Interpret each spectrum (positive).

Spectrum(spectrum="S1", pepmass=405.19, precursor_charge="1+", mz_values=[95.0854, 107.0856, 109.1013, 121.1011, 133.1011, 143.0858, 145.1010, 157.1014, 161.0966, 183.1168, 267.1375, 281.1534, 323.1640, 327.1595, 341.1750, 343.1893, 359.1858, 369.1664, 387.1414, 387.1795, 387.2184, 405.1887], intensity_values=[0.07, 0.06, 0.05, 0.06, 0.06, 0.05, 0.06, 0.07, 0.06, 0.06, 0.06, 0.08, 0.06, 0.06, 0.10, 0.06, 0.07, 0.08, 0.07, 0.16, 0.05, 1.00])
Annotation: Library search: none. Formula: undetermined. By mass alone: 157.1014 C12H13+, 145.1010 C11H13+, 143.0858 C11H11+, 133.1011 C10H13+, 121.1011 C9H13+, 109.1013 C8H13+, 107.0856 C8H11+, 95.0854 C7H11+. Retention 6.5 min.

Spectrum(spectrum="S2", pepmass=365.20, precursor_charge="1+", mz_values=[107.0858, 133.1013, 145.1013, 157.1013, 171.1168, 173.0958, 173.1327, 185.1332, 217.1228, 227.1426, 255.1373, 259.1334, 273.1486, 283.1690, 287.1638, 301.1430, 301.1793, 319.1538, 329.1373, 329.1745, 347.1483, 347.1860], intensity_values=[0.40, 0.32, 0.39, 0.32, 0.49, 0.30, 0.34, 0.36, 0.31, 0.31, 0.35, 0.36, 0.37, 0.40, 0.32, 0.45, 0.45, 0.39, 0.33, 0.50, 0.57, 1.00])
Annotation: Reads as calcium adduct ion (CaC16H36NO3Cl+). Retention 6.7 min.

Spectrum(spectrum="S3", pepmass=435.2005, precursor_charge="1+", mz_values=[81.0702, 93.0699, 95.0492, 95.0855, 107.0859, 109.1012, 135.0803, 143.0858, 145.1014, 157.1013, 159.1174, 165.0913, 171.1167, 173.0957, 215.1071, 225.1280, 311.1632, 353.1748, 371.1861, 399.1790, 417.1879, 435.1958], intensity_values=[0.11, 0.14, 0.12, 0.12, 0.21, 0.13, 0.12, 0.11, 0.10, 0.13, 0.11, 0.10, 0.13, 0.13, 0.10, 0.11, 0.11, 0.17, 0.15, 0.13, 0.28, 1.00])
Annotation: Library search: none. Formula: undetermined. By mass alone: 171.1167 C13H15+, 157.1013 C12H13+, 135.0803 C9H11O+, 109.1012 C8H13+, 107.0859 C8H11+, 95.0855 C7H11+, 95.0492 C6H7O+, 93.0699 C7H9+. Retention 6.5 min.

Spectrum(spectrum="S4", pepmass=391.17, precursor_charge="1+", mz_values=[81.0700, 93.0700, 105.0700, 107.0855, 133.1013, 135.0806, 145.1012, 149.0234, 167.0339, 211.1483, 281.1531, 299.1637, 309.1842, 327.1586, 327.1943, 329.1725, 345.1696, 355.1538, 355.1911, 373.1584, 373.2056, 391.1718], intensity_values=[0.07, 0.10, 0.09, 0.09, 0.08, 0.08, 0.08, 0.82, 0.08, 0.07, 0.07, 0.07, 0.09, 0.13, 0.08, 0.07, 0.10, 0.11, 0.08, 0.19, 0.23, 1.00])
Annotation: Reads as calcium adduct ion (CaC16H33NO5S+). Retention 6.7 min.

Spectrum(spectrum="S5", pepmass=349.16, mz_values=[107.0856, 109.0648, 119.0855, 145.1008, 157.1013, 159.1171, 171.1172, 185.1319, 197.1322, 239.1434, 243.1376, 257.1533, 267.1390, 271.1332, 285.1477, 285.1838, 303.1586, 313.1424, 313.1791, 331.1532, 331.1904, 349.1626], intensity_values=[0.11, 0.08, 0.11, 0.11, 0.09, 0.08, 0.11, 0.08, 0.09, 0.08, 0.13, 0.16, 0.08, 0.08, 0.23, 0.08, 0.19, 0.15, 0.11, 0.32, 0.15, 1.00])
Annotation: Reads as calcium adduct ion (CaC14H31NO4S+). Retention 6.4 min.

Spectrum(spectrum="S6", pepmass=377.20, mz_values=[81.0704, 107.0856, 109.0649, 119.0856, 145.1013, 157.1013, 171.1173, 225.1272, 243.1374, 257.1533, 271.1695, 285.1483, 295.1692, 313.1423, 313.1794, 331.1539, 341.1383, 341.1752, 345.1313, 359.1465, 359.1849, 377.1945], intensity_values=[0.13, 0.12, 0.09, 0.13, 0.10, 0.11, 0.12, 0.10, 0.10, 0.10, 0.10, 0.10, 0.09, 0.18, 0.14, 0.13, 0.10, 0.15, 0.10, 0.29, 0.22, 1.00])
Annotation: Reads as calcium adduct ion (CaC17H36NO3Cl+). Retention 6.5 min.

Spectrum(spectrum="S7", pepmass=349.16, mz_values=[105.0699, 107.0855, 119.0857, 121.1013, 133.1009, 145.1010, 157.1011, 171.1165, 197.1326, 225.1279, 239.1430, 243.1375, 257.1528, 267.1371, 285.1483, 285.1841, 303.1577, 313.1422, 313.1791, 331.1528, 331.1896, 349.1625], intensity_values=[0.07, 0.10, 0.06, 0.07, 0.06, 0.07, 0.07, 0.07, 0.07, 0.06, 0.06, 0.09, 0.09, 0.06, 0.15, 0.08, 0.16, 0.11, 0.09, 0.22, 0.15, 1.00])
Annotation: Reads as calcium adduct ion (CaC14H31NO4S+). Retention 6.5 min.

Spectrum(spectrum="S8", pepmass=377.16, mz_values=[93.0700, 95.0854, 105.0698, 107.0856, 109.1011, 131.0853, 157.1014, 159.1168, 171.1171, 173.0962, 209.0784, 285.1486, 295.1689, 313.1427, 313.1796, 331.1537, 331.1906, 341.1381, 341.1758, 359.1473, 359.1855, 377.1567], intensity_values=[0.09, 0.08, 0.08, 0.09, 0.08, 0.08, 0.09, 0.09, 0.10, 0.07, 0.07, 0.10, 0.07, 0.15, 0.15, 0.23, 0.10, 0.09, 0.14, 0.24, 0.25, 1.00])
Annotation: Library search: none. Formula: undetermined. By mass alone: 171.1171 C13H15+, 159.1168 C12H15+, 157.1014 C12H13+, 131.0853 C10H11+, 107.0856 C8H11+, 105.0698 C8H9+, 95.0854 C7H11+, 93.0700 C7H9+. Retention 6.5 min.

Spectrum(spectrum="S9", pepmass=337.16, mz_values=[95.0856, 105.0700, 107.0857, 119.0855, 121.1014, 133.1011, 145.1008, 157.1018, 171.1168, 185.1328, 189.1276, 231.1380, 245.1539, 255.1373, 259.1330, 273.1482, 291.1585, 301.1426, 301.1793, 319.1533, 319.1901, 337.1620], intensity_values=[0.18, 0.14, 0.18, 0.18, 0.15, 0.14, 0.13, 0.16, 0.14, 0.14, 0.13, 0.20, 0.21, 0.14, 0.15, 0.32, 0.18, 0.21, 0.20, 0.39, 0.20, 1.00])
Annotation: Reads as calcium adduct ion (CaC13H31NO4S+). Retention 6.5 min.

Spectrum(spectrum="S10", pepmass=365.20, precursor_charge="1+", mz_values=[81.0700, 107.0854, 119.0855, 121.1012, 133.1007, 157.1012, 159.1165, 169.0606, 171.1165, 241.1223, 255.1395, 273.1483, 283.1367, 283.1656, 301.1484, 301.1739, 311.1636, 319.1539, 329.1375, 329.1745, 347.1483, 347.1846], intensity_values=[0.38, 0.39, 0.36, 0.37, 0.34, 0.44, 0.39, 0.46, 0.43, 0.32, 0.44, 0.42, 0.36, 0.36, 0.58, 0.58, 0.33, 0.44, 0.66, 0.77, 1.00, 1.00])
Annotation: Reads as calcium adduct ion (CaC16H36NO3Cl+). Retention 6.5 min.

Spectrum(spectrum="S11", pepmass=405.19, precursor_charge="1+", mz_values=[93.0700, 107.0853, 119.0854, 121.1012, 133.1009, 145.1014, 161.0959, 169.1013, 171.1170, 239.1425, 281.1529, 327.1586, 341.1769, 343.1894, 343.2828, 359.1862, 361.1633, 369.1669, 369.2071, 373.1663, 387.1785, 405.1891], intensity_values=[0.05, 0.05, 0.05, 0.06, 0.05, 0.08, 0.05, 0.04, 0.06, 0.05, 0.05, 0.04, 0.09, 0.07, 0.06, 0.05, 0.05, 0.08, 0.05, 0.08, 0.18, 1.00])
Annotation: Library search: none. Formula: undetermined. By mass alone: 171.1170 C13H15+, 169.1013 C13H13+, 145.1014 C11H13+, 133.1009 C10H13+, 121.1012 C9H13+, 119.0854 C9H11+, 107.0853 C8H11+, 93.0700 C7H9+. Retention 6.7 min.

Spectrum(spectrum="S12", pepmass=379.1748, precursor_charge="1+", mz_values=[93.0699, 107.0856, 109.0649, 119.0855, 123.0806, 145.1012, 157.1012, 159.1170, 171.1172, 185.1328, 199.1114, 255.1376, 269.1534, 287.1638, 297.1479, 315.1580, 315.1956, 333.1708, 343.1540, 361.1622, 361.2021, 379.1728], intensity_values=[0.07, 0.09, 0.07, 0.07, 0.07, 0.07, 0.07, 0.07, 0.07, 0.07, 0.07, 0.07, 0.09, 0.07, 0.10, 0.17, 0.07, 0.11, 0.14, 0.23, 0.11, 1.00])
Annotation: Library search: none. Formula: undetermined. By mass alone: 171.1172 C13H15+, 157.1012 C12H13+, 145.1012 C11H13+, 123.0806 C8H11O+, 119.0855 C9H11+, 109.0649 C7H9O+, 107.0856 C8H11+, 93.0699 C7H9+. Retention 6.7 min.

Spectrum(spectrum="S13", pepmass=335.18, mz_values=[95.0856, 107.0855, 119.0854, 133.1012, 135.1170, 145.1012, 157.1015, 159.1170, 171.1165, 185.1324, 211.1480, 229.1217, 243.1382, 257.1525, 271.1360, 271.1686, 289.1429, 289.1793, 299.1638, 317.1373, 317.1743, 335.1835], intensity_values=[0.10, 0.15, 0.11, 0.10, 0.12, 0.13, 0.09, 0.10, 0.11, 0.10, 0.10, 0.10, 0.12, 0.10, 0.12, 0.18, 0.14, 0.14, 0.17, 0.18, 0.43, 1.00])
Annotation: Reads as calcium adduct ion (CaC14H33NO3S+). Retention 6.6 min.

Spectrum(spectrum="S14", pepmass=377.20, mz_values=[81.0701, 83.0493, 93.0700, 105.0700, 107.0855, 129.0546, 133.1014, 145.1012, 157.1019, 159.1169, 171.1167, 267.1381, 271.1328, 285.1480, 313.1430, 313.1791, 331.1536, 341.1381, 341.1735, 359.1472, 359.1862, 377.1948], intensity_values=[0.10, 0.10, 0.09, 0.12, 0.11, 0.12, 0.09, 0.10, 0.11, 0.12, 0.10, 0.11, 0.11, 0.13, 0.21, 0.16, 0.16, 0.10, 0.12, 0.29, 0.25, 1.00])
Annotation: Reads as calcium adduct ion (CaC17H36NO3Cl+). Retention 6.4 min.

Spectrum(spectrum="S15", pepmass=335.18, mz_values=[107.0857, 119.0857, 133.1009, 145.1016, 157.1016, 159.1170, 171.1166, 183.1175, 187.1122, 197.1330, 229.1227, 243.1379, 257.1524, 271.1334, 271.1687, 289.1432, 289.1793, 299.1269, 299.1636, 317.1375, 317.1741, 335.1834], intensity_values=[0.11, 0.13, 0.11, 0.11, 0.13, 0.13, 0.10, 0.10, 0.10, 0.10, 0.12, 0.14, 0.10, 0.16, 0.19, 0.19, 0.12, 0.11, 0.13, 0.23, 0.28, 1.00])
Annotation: Reads as calcium adduct ion (CaC14H33NO3S+). Retention 6.4 min.

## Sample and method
Source given for the study: environmental samples
Mass spectrometer: Q Exactive
Material: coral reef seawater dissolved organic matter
Setting: coral reef
Extract: PPL solid phase extraction
Study: Coral Reef DOM - HRAMP
Keywords: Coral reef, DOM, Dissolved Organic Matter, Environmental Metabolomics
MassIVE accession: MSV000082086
